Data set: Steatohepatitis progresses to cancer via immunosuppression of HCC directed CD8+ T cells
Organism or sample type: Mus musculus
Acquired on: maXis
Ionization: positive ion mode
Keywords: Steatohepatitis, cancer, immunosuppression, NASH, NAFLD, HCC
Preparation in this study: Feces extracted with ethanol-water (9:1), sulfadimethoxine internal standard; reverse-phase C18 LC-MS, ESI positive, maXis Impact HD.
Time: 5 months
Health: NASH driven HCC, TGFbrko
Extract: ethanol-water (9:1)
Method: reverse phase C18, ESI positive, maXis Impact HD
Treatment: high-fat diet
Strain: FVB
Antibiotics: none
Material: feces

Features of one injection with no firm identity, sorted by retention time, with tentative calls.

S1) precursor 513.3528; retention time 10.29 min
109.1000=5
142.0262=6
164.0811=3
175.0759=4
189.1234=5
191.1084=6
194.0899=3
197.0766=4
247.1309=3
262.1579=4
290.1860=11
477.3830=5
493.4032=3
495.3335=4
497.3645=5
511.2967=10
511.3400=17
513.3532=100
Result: Ion formula probably C30H50NaO5+.

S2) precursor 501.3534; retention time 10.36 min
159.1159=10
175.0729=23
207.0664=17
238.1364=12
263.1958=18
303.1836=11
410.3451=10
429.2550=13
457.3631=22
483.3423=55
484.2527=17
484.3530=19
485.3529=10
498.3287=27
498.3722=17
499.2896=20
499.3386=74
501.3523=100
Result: Mass differences fit H2O to 483.3423, CO2 to 457.3631. Tentative formulas, best first: C26H49N2O7+ (60% of fragment height); C29H50NaO5+ (57% of fragment height).

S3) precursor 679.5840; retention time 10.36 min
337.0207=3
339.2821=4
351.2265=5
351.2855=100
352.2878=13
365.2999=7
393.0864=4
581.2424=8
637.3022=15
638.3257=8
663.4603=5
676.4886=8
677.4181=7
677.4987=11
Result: Likely formula C20H40O3 ([2M+Na]+, ion C40H80NaO6+). Another ion of the same compound would help confirm this. Confidence 0.78.
Assigned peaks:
351.2855 C20H40NaO3+

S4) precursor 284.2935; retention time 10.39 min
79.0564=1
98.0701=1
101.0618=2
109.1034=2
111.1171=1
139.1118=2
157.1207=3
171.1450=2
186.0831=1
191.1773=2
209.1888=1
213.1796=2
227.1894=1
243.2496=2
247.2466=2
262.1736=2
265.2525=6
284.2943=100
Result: Ion formula probably C18H38NO+.

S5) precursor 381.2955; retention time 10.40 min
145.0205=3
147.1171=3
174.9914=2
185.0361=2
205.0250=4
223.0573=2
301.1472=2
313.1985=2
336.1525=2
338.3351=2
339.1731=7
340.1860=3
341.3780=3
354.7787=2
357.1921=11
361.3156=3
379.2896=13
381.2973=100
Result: Ion formula probably C21H42NaO4+. A better scan would help confirm this.

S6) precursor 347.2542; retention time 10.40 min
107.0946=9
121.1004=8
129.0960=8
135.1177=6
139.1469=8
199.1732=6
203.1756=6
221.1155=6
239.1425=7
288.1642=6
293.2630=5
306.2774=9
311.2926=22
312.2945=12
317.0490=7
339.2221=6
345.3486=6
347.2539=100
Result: Ion formula probably C20H36NaO3+. Another ion of the same compound would help confirm this.

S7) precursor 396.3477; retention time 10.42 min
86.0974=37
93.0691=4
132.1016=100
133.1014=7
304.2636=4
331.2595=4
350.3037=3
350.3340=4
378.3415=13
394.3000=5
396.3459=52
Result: A weak lead: FA 18:1 amide of leucine, C24H45NO3, [M+H]+. A better scan would help confirm this. Confidence 0.60.
Assigned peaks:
396.3459 C24H46NO3+ (precursor)
133.1014 C10H13+
132.1016 C6H14NO2+
86.0974 C5H12N+

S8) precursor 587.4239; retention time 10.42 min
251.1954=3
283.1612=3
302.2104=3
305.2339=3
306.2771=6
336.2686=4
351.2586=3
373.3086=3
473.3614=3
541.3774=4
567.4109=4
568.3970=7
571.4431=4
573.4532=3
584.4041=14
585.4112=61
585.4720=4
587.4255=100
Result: Ion formula probably C34H60NaO6+. A better scan would help confirm this.
